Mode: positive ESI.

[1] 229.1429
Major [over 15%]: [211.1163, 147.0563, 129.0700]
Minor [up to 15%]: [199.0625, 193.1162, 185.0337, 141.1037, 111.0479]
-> Ion formula C12H21O4+; adduct and structure open. A better scan would help confirm this. Much of the strong signal is not assigned to this ion. tR 8.3 min.

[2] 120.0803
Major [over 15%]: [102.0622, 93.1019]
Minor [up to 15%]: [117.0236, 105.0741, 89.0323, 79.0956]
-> Tentative composition C8H10N+. A better scan would help confirm this. Much of the strong signal is not assigned to this ion. tR 8.3 min.

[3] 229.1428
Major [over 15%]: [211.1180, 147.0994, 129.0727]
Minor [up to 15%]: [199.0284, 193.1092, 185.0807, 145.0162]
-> Ion formula C12H21O4+; adduct and structure open. A better scan would help confirm this. Much of the strong signal is not assigned to this ion. tR 8.3 min.

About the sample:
MS platform: LTQ Orbitrap Velos (Thermo Scientific)
Study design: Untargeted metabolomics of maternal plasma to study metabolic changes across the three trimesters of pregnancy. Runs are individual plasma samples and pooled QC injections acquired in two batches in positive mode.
Run type: pooled QC
Data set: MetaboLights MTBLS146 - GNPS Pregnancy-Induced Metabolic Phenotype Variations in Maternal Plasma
